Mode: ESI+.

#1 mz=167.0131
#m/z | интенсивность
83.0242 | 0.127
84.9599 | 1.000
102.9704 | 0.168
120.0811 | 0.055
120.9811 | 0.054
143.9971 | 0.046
Reads as inorganic or metal-containing ion. Retention time: 94 s.

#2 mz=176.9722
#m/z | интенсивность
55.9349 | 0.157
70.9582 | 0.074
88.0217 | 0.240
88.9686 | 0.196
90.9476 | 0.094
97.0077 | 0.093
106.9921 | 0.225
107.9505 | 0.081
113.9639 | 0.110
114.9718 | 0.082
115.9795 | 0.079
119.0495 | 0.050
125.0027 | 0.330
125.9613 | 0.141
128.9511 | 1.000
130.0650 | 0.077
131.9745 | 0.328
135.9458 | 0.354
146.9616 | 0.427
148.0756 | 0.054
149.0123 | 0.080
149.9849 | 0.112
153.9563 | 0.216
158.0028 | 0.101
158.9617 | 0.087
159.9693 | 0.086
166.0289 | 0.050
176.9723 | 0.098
Reads as inorganic or metal-containing ion. Retention time: 96 s.

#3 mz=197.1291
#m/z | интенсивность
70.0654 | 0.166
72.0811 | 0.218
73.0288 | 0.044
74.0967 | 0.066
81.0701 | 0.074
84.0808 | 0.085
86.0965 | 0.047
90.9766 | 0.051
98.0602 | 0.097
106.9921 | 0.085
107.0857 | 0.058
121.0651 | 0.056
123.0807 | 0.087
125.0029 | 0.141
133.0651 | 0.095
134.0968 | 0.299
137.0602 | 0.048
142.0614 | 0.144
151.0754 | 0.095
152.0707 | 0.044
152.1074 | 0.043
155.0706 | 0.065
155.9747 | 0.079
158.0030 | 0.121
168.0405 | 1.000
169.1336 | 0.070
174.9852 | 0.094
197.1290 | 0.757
Tentative composition C10H17N2O2+. This scan alone may not settle the call. Retention time: 97 s.

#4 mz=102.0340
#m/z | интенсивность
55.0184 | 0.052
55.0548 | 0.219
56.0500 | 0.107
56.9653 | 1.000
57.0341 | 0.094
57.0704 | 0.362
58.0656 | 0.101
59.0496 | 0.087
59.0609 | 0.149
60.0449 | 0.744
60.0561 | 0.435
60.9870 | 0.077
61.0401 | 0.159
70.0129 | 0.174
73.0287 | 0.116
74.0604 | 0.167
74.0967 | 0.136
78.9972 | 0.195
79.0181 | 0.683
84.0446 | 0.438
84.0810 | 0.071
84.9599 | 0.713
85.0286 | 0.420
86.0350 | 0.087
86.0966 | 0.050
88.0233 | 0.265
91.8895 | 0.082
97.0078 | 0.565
No confident formula. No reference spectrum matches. Retention time: 98 s.

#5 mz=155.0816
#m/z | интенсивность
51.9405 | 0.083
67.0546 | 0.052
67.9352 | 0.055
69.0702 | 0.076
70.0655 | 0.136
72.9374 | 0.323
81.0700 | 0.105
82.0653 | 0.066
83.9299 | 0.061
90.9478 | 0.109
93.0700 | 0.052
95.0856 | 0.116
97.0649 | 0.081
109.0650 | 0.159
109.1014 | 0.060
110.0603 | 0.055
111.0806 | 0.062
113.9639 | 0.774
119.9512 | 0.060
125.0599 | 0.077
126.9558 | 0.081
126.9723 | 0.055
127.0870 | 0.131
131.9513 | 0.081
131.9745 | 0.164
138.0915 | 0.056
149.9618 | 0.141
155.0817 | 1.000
Likely formula C7H10N2O2 ([M+H]+, ion C7H11N2O2+). Retention time: 99 s.

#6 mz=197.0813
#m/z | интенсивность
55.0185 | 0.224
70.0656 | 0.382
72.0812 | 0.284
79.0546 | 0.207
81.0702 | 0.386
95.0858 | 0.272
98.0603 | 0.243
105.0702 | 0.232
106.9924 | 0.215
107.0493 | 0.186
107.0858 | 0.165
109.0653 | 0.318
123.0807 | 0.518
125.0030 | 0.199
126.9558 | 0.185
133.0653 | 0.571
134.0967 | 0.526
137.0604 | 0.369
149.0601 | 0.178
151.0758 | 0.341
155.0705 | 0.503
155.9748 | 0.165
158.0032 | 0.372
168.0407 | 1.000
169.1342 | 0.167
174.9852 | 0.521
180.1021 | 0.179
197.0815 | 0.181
Neutral losses: C2H2O to 155.0705, C2H4O2 to 137.0604, CH2O2 + H2O to 133.0653, C2H2O3 to 123.0807. Small ions: 168.0407 C6H6N3O3+, 155.0705 C8H11O3+, 151.0758 C9H11O2+, 137.0604 C8H9O2+, 134.0967 C9H12N+, 123.0807 C8H11O+, 109.0653 C7H9O+, 107.0858 C8H11+, 107.0493 C7H7O+, 105.0702 C8H9+, 95.0858 C7H11+, 81.0702 C6H9+, 79.0546 C6H7+, 55.0185 C3H3O+. No confident formula. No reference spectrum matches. Retention time: 99 s.

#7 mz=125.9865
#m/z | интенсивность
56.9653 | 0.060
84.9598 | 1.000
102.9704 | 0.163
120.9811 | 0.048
Likely calcium adduct ion: CaC3H4NO2+. Retention time: 100 s.

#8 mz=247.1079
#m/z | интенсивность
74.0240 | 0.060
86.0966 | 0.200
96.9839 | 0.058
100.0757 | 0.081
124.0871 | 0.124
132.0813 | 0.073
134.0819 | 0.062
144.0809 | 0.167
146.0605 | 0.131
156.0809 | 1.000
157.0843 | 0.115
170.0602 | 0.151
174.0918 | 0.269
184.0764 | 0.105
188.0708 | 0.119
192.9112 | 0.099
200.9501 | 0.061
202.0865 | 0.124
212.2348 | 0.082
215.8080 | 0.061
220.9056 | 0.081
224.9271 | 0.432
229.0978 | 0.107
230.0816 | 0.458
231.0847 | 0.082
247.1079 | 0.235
Likely formula C13H14N2O3 ([M+H]+, ion C13H15N2O3+). Retention time: 100 s.
Ranked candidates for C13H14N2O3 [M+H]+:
  0.28 O=C(O)C1Cc2c([nH]c3ccccc23)C(CO)N1
  0.04 N-Acetyltryptophan, CC(=O)NC(Cc1c[nH]c2ccccc12)C(=O)O
  0.68 other
Fragment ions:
  247.1079: precursor
  230.0816: C13H12NO3+ (NH3 lost)
  229.0978: C13H13N2O2+ (H2O lost)
  202.0865: C12H12NO2+ (CH3NO lost)
  188.0708: C11H10NO2+ (C2H5NO lost)
  184.0764: C12H10NO+ (CH5NO2 lost)
  174.0918: C11H12NO+ (C2H3NO2 lost)
  170.0602: C11H8NO+ (C2H7NO2 lost)
  156.0809: C11H10N+ (C2H5NO3 lost)
  146.0605: C9H8NO+ (C4H7NO2 lost)
  144.0809: C10H10N+ (C3H5NO3 lost)
  132.0813: C9H10N+ (C4H5NO3 lost)
  100.0757: C5H10NO+ (C8H5NO2 lost)
  74.0240: C2H4NO2+ (C11H11NO lost)

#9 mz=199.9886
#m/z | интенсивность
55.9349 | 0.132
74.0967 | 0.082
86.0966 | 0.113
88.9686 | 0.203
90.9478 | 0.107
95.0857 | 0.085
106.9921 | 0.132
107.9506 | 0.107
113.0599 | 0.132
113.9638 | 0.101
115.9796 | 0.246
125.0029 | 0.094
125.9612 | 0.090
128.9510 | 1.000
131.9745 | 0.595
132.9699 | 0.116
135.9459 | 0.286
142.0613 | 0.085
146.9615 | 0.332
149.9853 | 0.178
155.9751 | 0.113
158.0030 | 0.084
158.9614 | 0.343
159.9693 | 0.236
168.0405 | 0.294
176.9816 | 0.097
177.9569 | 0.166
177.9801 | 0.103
Reads as inorganic or metal-containing ion. Retention time: 101 s.

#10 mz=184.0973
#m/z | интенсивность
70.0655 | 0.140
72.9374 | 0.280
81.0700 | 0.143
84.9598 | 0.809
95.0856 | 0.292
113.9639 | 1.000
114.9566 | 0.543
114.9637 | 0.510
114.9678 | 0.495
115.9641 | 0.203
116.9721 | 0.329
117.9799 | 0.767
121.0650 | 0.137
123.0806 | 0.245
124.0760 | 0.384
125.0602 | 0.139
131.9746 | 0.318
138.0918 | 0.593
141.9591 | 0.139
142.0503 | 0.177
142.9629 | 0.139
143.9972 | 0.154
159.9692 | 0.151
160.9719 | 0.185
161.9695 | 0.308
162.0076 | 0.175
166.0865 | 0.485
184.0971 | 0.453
Tentative composition C9H14NO3+. Much of the strong signal is not assigned to this ion. Retention time: 102 s.

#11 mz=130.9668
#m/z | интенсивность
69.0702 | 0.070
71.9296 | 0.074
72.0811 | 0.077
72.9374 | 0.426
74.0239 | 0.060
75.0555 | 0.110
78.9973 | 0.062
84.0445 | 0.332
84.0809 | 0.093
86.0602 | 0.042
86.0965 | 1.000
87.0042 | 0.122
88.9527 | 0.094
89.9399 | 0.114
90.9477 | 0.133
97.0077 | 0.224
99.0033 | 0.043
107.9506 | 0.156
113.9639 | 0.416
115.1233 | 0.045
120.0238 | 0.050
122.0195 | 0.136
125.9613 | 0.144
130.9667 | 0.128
Likely iron adduct ion: FeC2H5NO2+. Retention time: 103 s.

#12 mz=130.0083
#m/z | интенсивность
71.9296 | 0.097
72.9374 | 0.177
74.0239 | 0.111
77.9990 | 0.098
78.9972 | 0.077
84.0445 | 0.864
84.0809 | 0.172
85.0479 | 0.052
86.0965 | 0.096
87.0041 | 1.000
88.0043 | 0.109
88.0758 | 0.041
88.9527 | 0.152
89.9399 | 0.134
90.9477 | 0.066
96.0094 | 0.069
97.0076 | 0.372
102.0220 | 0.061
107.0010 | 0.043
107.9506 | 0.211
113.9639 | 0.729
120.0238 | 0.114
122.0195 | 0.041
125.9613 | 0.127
No confident formula. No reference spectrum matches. Retention time: 103 s.

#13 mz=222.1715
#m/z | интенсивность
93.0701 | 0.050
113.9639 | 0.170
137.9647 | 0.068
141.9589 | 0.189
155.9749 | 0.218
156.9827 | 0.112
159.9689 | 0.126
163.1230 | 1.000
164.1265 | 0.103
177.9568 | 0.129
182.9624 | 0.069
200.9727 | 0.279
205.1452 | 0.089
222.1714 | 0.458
Likely formula C11H19N5 ([M+H]+, ion C11H20N5+). Retention time: 103 s.

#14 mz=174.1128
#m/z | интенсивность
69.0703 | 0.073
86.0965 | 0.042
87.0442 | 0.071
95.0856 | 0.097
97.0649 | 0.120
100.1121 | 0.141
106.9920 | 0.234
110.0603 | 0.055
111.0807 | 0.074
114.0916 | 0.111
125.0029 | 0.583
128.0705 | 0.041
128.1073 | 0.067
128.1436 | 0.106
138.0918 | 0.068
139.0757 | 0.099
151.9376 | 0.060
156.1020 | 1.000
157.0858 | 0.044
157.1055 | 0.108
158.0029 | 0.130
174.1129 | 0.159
Likely formula C8H15NO3 ([M+H]+, ion C8H16NO3+). Retention time: 104 s.
Fragment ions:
  174.1129: precursor
  157.0858: C8H13O3+ (NH3 lost)
  156.1020: C8H14NO2+ (H2O lost)
  139.0757: C8H11O2+ (H2O + NH3 lost)
  138.0918: C8H12NO+ (2 H2O lost)
  128.1073: C7H14NO+ (CH2O2 lost)
  128.0705: C6H10NO2+ (C2H6O lost)
  114.0916: C6H12NO+ (C2H4O2 lost)
  111.0807: C7H11O+ (CH5NO2 lost)
  110.0603: C6H8NO+ (C2H8O2 lost)
  100.1121: C6H14N+ (C2H2O3 lost)
  97.0649: C6H9O+ (C2H7NO2 lost)
  95.0856: C7H11+ (CH5NO3 lost)
  87.0442: C4H7O2+ (C4H9NO lost)
  86.0965: C5H12N+ (C3H4O3 lost)
  69.0703: C5H9+ (C3H7NO3 lost)

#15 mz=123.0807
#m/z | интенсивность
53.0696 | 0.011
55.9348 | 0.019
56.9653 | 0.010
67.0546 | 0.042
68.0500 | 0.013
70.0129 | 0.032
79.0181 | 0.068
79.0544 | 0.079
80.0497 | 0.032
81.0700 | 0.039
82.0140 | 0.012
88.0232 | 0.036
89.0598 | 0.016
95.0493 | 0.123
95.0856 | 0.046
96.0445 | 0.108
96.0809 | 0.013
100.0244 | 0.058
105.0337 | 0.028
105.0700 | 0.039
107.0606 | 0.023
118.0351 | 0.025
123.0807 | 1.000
Likely formula C8H10O ([M+H]+, ion C8H11O+). Retention time: 105 s.
Ranked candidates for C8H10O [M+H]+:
  0.12 1-Phenylethanol, CC(O)c1ccccc1
  0.05 2-Phenylethanol, OCCc1ccccc1
  0.05 2-Methylbenzyl alcohol, Cc1ccccc1CO
  0.78 other
Fragment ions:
  123.0807: precursor
  105.0700: C8H9+ (H2O lost)
  95.0856: C7H11+ (CO lost)
  95.0493: C6H7O+ (C2H4 lost)
  81.0700: C6H9+ (C2H2O lost)
  79.0544: C6H7+ (C2H4O lost)
  79.0181: C5H3O+ (C3H8 lost)
  67.0546: C5H7+ (C3H4O lost)

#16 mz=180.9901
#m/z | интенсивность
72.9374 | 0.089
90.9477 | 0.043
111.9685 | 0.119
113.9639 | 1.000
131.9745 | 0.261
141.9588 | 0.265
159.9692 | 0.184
Reads as inorganic or metal-containing ion. Retention time: 106 s.

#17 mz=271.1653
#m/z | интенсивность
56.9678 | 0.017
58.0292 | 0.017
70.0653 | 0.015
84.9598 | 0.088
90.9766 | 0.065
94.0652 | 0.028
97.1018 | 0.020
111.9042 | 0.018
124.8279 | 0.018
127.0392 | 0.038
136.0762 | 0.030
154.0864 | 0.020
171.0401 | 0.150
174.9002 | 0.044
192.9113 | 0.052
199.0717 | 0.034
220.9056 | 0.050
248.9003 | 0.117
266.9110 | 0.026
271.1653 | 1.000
Tentative composition C13H23N2O4+. This scan alone may not settle the call. Retention time: 107 s.

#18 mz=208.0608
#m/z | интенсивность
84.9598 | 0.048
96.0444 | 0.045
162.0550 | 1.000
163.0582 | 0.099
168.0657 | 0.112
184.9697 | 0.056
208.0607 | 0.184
Likely formula C10H9NO4 ([M+H]+, ion C10H10NO4+). Retention time: 109 s.
Fragment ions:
  208.0607: precursor
  162.0550: C9H8NO2+ (CH2O2 lost)
  96.0444: C5H6NO+ (C5H4O3 lost)

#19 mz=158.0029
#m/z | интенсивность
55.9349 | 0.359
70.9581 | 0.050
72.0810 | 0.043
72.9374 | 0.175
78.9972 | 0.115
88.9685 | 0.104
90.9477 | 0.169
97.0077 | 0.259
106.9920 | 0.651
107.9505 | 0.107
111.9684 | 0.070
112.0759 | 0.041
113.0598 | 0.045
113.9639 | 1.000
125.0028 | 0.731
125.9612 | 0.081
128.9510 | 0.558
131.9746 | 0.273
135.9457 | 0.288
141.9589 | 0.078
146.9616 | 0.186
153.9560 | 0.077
Reads as inorganic or metal-containing ion. This scan alone may not settle the call. Retention time: 110 s.
